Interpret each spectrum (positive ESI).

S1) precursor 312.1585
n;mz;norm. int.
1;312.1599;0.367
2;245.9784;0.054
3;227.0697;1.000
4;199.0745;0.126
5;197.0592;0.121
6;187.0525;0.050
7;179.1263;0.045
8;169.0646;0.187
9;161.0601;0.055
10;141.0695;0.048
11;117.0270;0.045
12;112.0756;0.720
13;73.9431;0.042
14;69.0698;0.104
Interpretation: Tentatively Piperettine, O=C(C=CC=CC=Cc1ccc2c(c1)OCO2)N1CCCCC1 (C19H21NO3, [M+H]+). It comes off at 858 s.
Peak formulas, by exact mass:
- 312.1599 C19H22NO3+ (precursor)
- 227.0697 C14H11O3+
- 199.0745 C13H11O2+
- 197.0592 C13H9O2+
- 169.0646 C12H9O+
- 161.0601 C10H9O2+
- 141.0695 C11H9+
- 112.0756 C6H10NO+
- 69.0698 C5H9+
Structure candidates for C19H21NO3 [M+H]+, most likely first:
- Piperettine, O=C(C=CC=CC=Cc1ccc2c(c1)OCO2)N1CCCCC1 70%
- something else 30%

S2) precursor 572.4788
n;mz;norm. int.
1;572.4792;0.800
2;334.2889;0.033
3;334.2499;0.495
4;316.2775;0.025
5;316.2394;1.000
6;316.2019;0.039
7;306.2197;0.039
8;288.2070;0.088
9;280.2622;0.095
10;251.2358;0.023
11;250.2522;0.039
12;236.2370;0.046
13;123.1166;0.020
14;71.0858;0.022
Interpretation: Ranked ion formulas (unconfirmed): C33H67NO4P+ (75% of fragment height). It comes off at 975 s.

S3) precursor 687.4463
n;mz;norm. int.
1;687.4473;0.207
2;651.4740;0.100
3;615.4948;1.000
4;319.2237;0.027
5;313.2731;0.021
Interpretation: Ranked ion formulas (unconfirmed): C34H69KN2O7P+ (70% of fragment height). It comes off at 1074 s.

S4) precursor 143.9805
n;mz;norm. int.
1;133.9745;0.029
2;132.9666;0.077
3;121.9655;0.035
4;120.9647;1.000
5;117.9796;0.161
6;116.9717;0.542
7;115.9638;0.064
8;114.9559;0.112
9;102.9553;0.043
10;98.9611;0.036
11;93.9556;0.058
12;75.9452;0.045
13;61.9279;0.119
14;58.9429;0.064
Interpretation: Reads as inorganic or metal-containing ion. It comes off at 1080 s.

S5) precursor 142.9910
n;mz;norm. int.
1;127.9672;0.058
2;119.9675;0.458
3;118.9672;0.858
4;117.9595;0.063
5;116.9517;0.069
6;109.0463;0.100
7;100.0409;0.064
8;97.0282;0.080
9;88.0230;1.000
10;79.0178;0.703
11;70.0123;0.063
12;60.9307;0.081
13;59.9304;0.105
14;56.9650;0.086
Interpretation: Low-mass fragments fit 79.0178 C5H3O+. It comes off at 1081 s.

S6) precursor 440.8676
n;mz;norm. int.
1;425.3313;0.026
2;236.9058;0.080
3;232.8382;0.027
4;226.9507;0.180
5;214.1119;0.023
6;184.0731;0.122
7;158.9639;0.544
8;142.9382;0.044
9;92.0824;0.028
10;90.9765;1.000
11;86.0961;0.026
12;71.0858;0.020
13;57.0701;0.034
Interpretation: Reads as inorganic or metal-containing ion. It comes off at 1082 s.

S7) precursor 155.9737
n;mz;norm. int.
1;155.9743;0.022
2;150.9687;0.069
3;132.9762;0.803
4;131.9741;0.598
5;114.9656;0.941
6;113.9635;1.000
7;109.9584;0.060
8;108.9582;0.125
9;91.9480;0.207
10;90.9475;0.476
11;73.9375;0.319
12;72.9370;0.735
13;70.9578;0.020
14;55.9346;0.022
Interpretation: Reads as inorganic or metal-containing ion. It comes off at 1088 s.

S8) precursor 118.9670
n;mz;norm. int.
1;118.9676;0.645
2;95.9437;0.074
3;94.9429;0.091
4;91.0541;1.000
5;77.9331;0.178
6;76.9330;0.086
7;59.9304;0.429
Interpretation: Reads as inorganic or metal-containing ion. It comes off at 1101 s.

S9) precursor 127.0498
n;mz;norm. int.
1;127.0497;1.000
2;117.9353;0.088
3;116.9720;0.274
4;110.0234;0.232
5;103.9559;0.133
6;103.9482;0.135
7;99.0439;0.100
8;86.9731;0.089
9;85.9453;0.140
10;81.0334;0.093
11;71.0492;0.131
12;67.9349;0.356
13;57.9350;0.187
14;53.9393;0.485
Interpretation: Likely formula C5H6N2O2 ([M+H]+, ion C5H7N2O2+). It comes off at 1108 s.

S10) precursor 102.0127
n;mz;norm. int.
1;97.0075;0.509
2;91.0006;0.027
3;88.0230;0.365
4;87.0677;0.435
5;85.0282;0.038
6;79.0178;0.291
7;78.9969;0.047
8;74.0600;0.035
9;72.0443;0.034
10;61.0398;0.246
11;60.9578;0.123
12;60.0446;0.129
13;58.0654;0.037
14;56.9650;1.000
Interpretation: Unassigned. It comes off at 1109 s.

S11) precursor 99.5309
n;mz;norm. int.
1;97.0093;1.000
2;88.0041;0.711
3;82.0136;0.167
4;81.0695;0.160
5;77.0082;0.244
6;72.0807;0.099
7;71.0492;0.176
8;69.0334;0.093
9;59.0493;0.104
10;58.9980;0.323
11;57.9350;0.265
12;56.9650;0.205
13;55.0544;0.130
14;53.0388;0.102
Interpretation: No annotation. It comes off at 1136 s.

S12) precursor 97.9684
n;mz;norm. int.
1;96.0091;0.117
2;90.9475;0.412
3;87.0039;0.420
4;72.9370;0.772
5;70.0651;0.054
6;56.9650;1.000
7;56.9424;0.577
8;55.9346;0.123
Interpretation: Reads as inorganic or metal-containing ion. It comes off at 1138 s.

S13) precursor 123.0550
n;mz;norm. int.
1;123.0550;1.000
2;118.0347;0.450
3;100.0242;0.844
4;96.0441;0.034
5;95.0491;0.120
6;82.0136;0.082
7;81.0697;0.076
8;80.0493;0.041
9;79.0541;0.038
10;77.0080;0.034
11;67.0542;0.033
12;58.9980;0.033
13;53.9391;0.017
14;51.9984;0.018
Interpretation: Tentative composition C6H7N2O+. Much of the strong signal is not assigned to this ion. It comes off at 1139 s.

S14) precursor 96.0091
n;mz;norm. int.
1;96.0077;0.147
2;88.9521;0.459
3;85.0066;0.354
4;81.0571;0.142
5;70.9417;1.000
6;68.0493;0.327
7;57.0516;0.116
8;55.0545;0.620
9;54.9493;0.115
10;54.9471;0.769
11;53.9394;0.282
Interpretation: Unknown. It comes off at 1142 s.

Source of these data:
Organism or sample type: Homo sapiens
Treatment: vegan diet
Method: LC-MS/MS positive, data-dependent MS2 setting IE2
Extract: lyophilized
Material: stool
Dataset: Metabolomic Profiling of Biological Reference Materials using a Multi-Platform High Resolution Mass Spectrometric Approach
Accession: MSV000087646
